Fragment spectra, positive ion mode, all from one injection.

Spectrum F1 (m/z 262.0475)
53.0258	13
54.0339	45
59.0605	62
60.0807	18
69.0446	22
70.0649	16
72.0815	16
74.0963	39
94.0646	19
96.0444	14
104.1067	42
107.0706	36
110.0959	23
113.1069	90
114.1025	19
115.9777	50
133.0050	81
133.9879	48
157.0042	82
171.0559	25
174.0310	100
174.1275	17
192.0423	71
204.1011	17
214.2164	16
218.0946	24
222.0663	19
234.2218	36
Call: Precursor loses C5H7NO3 to 133.0050. Low-mass fragments fit 110.0959 C7H12N+, 107.0706 C4H11O3+, 96.0444 C5H6NO+, 94.0646 C6H8N+, 72.0815 C4H10N+, 70.0649 C4H8N+, 69.0446 C3H5N2+, 60.0807 C3H10N+, 59.0605 C2H7N2+, 54.0339 C3H4N+.

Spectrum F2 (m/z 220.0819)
59.0725	9
81.0330	10	C5H5O+
81.0695	5	C6H9+
85.0473	14
88.0391	21	C3H6NO2+
97.0284	100	C5H5O2+
124.0874	13
147.1133	19
154.0504	10	C7H8NO3+ (CH6O3 lost)
156.0662	13	C7H10NO3+ (CH2O2 + H2O lost)
195.1015	21
202.0700	14	C8H12NO5+ (H2O lost)
202.0855	13
Call: Ion formula probably C8H14NO6+.

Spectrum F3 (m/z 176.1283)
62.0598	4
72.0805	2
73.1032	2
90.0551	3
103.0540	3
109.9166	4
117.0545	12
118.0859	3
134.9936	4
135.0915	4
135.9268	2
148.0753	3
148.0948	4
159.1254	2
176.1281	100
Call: Likely formula C8H17NO3 ([M+H]+, ion C8H18NO3+).

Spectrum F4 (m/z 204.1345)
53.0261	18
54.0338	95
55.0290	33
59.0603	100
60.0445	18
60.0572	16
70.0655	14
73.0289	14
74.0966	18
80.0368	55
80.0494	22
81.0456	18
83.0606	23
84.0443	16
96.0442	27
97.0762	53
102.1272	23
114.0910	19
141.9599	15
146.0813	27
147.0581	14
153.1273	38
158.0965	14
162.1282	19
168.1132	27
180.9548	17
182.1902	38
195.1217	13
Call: Tentative formulas, best first: C8H18N3O3+ 0.48. Precursor loses 2 H2O to 168.1132. Low-mass fragments fit 153.1273 C10H17O+, 146.0813 C6H12NO3+, 102.1272 C6H16N+, 97.0762 C5H9N2+, 96.0442 C5H6NO+, 84.0443 C4H6NO+, 83.0606 C4H7N2+, 80.0494 C5H6N+, 74.0966 C4H12N+, 73.0289 C3H5O2+, 70.0655 C4H8N+, 60.0445 C2H6NO+, 59.0603 C2H7N2+, 55.0290 C2H3N2+, 54.0338 C3H4N+.

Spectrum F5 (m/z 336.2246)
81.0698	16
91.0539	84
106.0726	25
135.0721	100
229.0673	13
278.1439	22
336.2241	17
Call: Low-mass fragments fit 91.0539 C7H7+, 81.0698 C6H9+.

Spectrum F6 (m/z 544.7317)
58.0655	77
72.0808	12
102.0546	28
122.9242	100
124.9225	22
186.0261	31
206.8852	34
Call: Low-mass fragments fit 102.0546 C4H8NO2+, 72.0808 C4H10N+, 58.0655 C3H8N+.

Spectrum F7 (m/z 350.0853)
68.0493	6	C4H6N+
70.0366	7
114.1104	4
136.0879	7
174.0525	100	C8H9NNaO2+
190.0522	10
214.1248	5
273.0968	6	C12H17O7+ (C2NNaO lost)
292.1649	5
Call: [M+Na]+ of C14H17NO8; a weak lead is Acetaminophen glucuronide, CC(=O)Nc1ccc(OC2OC(C(=O)O)C(O)C(O)C2O)cc1 or something close to it. Likely class: Organooxygen compounds.
Chance of each structure for C14H17NO8 [M+Na]+: Acetaminophen glucuronide, CC(=O)Nc1ccc(OC2OC(C(=O)O)C(O)C(O)C2O)cc1: 0.65 | other: 0.35

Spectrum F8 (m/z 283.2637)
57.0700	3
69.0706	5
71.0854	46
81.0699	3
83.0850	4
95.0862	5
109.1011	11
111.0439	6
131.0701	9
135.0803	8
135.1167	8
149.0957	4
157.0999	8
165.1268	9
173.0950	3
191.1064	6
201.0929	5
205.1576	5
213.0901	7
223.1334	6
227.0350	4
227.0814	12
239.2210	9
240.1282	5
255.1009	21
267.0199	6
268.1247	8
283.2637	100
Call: Likely formula C18H34O2 ([M+H]+, ion C18H35O2+).

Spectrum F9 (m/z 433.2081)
55.0542	5	C4H7+
73.0286	4	C3H5O2+
83.0490	4
85.0645	3
87.0439	3
101.0598	18	C5H9O2+
111.0439	25	C6H7O2+
118.0533	5
155.0708	100	C8H11O3+
173.0810	9	C8H13O4+
181.1783	5
199.0967	2
202.0779	3
217.1085	7
261.1360	4
309.1346	4
389.1794	6	C18H29O9+ (C2H4O lost)
Call: Tentatively 1,4,7,14,17,20-hexaoxacyclohexacosane-8,13,21,26-tetrone, O=C1CCCCC(=O)OCCOCCOC(=O)CCCCC(=O)OCCOCCO1 (C20H32O10, [M+H]+). Likely class: Carboxylic acids and derivatives.
Chance of each structure for C20H32O10 [M+H]+: 1,4,7,14,17,20-hexaoxacyclohexacosane-8,13,21,26-tetrone, O=C1CCCCC(=O)OCCOCCOC(=O)CCCCC(=O)OCCOCCO1: 0.63 | other: 0.37

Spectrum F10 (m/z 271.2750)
82.0652	6	C5H8N+
98.0600	4	C5H8NO+
133.1012	12	C10H13+
157.1009	9
159.0809	15
183.1745	6	C12H23O+ (C4H12N2 lost)
184.0053	7
225.0913	4
240.2324	100	C15H30NO+ (CH5N lost)
243.2512	5
253.2007	4
254.2475	4
Call: [M+H]+ of C16H34N2O; a weak lead is N-[3-(methylamino)propyl]dodecanamide, CCCCCCCCCCCC(=O)NCCCNC or something close to it.
Chance of each structure for C16H34N2O [M+H]+: N-[3-(methylamino)propyl]dodecanamide, CCCCCCCCCCCC(=O)NCCCNC: 0.62 | other: 0.38

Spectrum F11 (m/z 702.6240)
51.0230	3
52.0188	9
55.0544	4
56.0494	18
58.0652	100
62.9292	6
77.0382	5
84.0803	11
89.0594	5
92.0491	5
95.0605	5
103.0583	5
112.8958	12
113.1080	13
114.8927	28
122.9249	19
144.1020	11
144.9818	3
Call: Tentative formulas, best first: C41H84NO7+ 0.42. Low-mass fragments fit 144.1020 C7H14NO2+, 113.1080 C6H13N2+, 95.0605 C5H7N2+, 89.0594 C4H9O2+, 84.0803 C5H10N+, 77.0382 C6H5+, 58.0652 C3H8N+, 56.0494 C3H6N+, 52.0188 C3H2N+.

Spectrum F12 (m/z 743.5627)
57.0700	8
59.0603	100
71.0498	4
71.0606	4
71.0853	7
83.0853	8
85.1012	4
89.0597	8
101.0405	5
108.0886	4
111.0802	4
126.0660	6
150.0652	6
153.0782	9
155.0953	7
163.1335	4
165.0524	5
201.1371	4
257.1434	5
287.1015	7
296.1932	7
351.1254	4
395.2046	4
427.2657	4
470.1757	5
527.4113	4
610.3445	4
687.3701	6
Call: Low-mass fragments fit 126.0660 C5H8N3O+, 89.0597 C4H9O2+, 83.0853 C6H11+, 71.0853 C5H11+, 59.0603 C2H7N2+, 57.0700 C4H9+.

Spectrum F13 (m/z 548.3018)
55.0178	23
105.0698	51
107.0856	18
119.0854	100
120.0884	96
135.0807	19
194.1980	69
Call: Low-mass fragments fit 135.0807 C9H11O+, 119.0854 C9H11+, 107.0856 C8H11+, 105.0698 C8H9+, 55.0178 C3H3O+.

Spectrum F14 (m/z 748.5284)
60.0810	12	C3H10N+
67.0542	44	C5H7+
77.0383	19	C6H5+
79.0545	49	C6H7+
89.0596	26
91.0539	65	C7H7+
93.0697	33	C7H9+
99.0809	12	C6H11O+
104.1068	18	C5H14NO+
105.0693	23	C8H9+
107.0853	29	C8H11+
120.9656	31
125.0009	13
131.0872	7
133.1017	7	C10H13+
137.0967	10	C9H13O+
145.1017	11	C11H13+
147.1165	36	C11H15+
175.1158	25
184.0729	100	C5H15NO4P+
201.0707	19	C16H9+
264.2716	20
267.0022	14
290.2838	20	C20H36N+
364.2624	18
608.5004	20
705.4869	9	C41H70O7P+ (C2H5N lost)
748.5282	8	precursor
Call: Ion formula probably C43H75NO7P+. Likely class: Glycerophospholipids.

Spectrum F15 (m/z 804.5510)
57.0712	10
67.0543	11	C5H7+
71.0727	6
73.0286	7	C3H5O2+
77.0386	3
78.0465	11
81.0698	35	C6H9+
86.0964	47	C5H12N+
87.0995	10
90.0913	9	C4H12NO+
91.0540	16	C7H7+
93.0705	12	C7H9+
95.0855	20	C7H11+
146.9822	63	C2H5NaO4P+
184.0736	100
203.1785	16	C15H23+
248.2012	12	C16H26NO+
465.2362	11	C23H39NaO6P+
489.2375	10	C25H39NaO6P+
621.4846	27
804.5571	25	precursor
Call: Ion formula probably C44H80NNaO8P+. Likely class: Glycerophospholipids.
